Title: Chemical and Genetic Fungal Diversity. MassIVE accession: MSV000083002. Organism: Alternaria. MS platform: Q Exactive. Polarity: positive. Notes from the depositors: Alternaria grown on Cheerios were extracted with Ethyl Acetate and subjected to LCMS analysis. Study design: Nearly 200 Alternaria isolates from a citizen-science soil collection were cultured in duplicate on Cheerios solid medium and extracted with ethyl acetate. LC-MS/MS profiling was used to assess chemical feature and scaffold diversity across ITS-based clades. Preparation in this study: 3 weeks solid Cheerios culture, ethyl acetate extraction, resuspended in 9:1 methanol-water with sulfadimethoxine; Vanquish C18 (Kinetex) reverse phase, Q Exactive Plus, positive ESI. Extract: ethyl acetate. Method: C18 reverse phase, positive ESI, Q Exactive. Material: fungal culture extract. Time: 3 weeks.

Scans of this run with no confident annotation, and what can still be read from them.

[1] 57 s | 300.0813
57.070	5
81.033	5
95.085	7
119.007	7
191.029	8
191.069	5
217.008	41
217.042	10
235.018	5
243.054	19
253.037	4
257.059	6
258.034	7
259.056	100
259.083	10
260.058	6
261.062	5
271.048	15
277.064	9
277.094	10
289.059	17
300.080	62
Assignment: Low-mass fragments fit 95.085 C7H11+. Tentative formulas, best first: C11H14N3O7+, score 0.15; C14H19ClNO2S+, score 0.09.

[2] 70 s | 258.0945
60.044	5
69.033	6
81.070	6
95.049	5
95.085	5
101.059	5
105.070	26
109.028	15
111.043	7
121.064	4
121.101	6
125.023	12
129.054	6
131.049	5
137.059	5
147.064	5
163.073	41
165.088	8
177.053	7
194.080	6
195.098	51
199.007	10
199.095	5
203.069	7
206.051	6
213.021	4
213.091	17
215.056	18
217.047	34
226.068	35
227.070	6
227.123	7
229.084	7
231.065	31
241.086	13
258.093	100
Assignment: Neutral losses: CH4O to 226.068. Low-mass fragments fit 129.054 C6H9O3+, 105.070 C8H9+, 101.059 C5H9O2+, 95.049 C6H7O+, 81.070 C6H9+, 69.033 C4H5O+, 60.044 C2H6NO+.

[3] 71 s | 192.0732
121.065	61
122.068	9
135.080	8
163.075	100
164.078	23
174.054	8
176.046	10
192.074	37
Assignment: Composition C11H11O3+; not identified further. The selected precursor is its M+1 isotope peak. Confidence 0.98.

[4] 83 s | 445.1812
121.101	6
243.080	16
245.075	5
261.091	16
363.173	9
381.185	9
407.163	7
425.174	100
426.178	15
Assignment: Neutral losses: HF to 425.174. Low-mass fragments fit 121.101 C9H13+.

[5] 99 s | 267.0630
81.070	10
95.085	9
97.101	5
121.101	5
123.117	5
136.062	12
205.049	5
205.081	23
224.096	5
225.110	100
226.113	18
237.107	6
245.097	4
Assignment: Low-mass fragments fit 95.085 C7H11+, 81.070 C6H9+.

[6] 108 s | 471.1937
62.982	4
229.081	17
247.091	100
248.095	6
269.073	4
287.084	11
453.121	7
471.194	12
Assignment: No annotation.

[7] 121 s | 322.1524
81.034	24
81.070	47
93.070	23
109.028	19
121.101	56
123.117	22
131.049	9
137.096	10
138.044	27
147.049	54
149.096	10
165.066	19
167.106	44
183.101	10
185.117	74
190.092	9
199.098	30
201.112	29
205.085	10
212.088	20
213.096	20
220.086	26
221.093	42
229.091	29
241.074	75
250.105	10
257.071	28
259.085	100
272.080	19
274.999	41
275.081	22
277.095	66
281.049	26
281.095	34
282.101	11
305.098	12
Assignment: Neutral losses: C2H7N to 277.095. Low-mass fragments fit 137.096 C9H13O+, 123.117 C9H15+, 121.101 C9H13+, 109.028 C6H5O2+, 93.070 C7H9+, 81.070 C6H9+, 81.034 C5H5O+.

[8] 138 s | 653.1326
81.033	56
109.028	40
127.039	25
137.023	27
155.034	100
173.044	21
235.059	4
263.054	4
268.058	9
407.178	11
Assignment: Low-mass fragments fit 173.044 C7H9O5+, 155.034 C7H7O4+, 127.039 C6H7O3+, 109.028 C6H5O2+, 81.033 C5H5O+.

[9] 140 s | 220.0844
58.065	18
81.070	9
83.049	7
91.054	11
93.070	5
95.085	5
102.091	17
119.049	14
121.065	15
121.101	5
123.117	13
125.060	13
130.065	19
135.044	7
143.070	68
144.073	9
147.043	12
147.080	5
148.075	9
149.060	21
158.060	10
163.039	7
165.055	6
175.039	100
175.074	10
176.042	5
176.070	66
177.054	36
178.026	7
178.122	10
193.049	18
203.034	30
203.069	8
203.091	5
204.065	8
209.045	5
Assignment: Low-mass fragments fit 143.070 C7H11O3+, 130.065 C9H8N+, 125.060 C7H9O2+, 102.091 C5H12NO+, 91.054 C7H7+, 83.049 C5H7O+, 81.070 C6H9+, 58.065 C3H8N+. Often a marker: 130.065 (indole methylene); isomers are possible.

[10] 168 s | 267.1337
71.049	11	C4H7O+
79.054	5	C6H7+
81.070	9	C6H9+
83.049	5	C5H7O+
89.060	17	C4H9O2+
93.070	5	C7H9+
95.085	4	C7H11+
121.101	7	C9H13+
127.039	5	C6H7O3+
136.062	6
137.023	17	C7H5O3+
139.039	14	C7H7O3+
148.039	4	C8H6NO2+
162.055	100	C9H8NO2+
165.054	4	C9H9O3+
177.054	8	C10H9O3+ (loss of C3H10N2O)
179.069	6	C10H11O3+ (loss of C3H8N2O)
207.065	10	C11H11O4+ (loss of C2H8N2)
208.096	4	C11H14NO3+ (loss of C2H5NO)
216.072	5
218.088	6
225.077	10
227.093	4
232.096	63	C13H14NO3+ (loss of H2O + NH3)
234.083	10
241.075	4
249.076	20
250.107	99	C13H16NO4+ (loss of NH3)
251.110	7
Assignment: Likely formula C13H15NO4 ([M+NH4]+, ion C13H19N2O4+). Confidence 0.86.

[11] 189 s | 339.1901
55.054	25	C4H7+
69.033	5	C4H5O+
69.070	12	C5H9+
95.085	44	C7H11+
97.101	61	C7H13+
99.055	7	C4H7N2O+
101.071	20	C4H9N2O+
112.075	13	C6H10NO+
113.071	8	C5H9N2O+
114.074	5
123.080	100	C8H11O+
123.116	5	C9H15+
124.084	6
127.050	21	C5H7N2O2+
129.066	15	C5H9N2O2+
140.070	32	C7H10NO2+
141.066	6	C6H9N2O2+
141.091	18	C8H13O2+
142.069	6
142.086	11	C7H12NO2+
143.071	5
145.060	16	C5H9N2O3+
147.076	12	C5H11N2O3+
155.045	8	C6H7N2O3+
165.127	79	C11H17O+
166.132	9
167.144	7
173.055	21	C6H9N2O4+
193.122	10	C12H17O2+
194.117	6	C11H16NO2+
215.102	7	C9H15N2O4+
243.097	25	C10H15N2O5+ (loss of C7H12)
264.159	27	C15H22NO3+ (loss of C2H5NO2)
269.149	10	C13H21N2O4+ (loss of C4H6O)
310.210	5
339.191	63	C17H27N2O5+ (precursor)
Assignment: Ion formula probably C17H27N2O5+. Another ion of the same compound would help confirm this. Confidence 0.58.

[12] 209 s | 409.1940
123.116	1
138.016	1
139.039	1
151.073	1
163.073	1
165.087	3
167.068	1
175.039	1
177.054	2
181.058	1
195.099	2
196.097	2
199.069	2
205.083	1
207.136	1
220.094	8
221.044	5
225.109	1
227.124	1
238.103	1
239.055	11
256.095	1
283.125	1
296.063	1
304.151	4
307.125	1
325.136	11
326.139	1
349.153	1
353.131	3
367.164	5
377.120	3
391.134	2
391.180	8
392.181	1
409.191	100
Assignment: Neutral losses: C4H8 to 353.131. Tentative formulas, best first: C18H30N2NaO7+, score 0.63. The first would be C18H30N2O7 as [M+Na]+. Under C18H30N2NaO7+: fragments: 353.131 C14H22N2NaO7+, 325.136 C13H22N2NaO6+, 304.151 C15H23NNaO4+, 283.125 C11H20N2NaO5+, 239.055 C11H11O6+, 227.124 C7H19N2O6+, 225.109 C10H18NaO4+, 221.044 C11H9O5+, 220.094 C10H15NNaO3+, 207.136 C11H20NaO2+, 205.083 C10H14NaO3+, 199.069 C6H12N2NaO4+, 196.097 C10H14NO3+, 195.099 C9H16NaO3+, 181.058 C6H10N2NaO3+, 177.054 C10H9O3+, 175.039 C10H7O3+, 167.068 C7H12NaO3+, 165.087 C5H13N2O4+, 163.073 C8H12NaO2+, 151.073 C7H12NaO2+, 139.039 C7H7O3+, 138.016 C4H5NNaO3+, 123.116 C9H15+.

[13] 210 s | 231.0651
81.070	3
83.013	3	C4H3O2+
95.085	5
147.044	27	C9H7O2+ (loss of C4H4O2)
159.091	3
185.071	12
194.154	14
195.157	3
203.070	50	C12H11O3+ (loss of CO)
204.073	3
212.164	6
213.053	3
231.064	100	C13H11O4+ (precursor)
Assignment: Ion formula probably C13H11O4+. This scan alone may not settle the call. Confidence 0.77.

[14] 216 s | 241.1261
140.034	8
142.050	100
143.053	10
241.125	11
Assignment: Ion formula probably C12H18NO4+. The selected precursor is its M+1 isotope peak. Confidence 0.75.

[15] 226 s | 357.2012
55.054	25	C4H7+
60.045	7	C2H6NO+
69.033	8	C4H5O+
83.085	75	C6H11+
88.039	25	C3H6NO2+
95.085	7	C7H11+
111.080	44	C7H11O+
112.076	22	C6H10NO+
116.034	18	C4H6NO3+
140.070	51	C7H10NO2+
142.086	29	C7H12NO2+
146.081	8	C6H12NO3+
153.127	16	C10H17O+
157.060	39	C6H9N2O3+
159.076	25	C6H11N2O3+
181.122	12	C11H17O2+
185.117	8	C10H17O3+
202.072	13
203.066	14	C7H11N2O5+
215.070	12
224.164	23	C13H22NO2+
227.102	8	C10H15N2O4+
243.065	9
245.113	18	C10H17N2O5+
252.159	100	C14H22NO3+
253.162	8
258.169	12	C13H24NO4+ (loss of C4H5NO2)
259.096	17
273.108	38	C11H17N2O6+ (loss of C6H12)
274.083	18
285.075	10
286.164	22	C14H24NO5+ (loss of C3H5NO)
287.091	57
288.094	7
315.086	45
357.202	43	C17H29N2O6+ (precursor)
Assignment: Ion formula probably C17H29N2O6+. Confidence 0.84.

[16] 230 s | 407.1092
69.033	2	C4H5O+
69.070	1	C5H9+
81.033	2	C5H5O+
81.070	2	C6H9+
95.049	7	C6H7O+
95.085	2	C7H11+
97.064	1	C6H9O+
109.028	6	C6H5O2+
109.101	1	C8H13+
111.080	2	C7H11O+
121.101	1	C9H13+
136.062	4
137.023	1	C7H5O3+
151.073	3	C7H12NaO2+
163.073	2	C8H12NaO2+
164.056	1
165.088	2
177.089	2	C9H14NaO2+
193.086	3	C11H13O3+
195.099	2
210.112	4
233.081	2	C13H13O4+
235.095	2	C13H15O4+
247.167	5
248.170	7
250.079	1
259.093	1	C13H16NaO4+
261.076	8	C14H13O5+
272.077	3
279.086	4	C14H15O6+
362.191	1
364.191	1
365.193	8
365.232	2
388.217	1
407.109	100	C21H20NaO7+ (precursor)
Assignment: Likely formula C21H20O7 ([M+Na]+, ion C21H20NaO7+). Another ion of the same compound would help confirm this. Confidence 0.76.
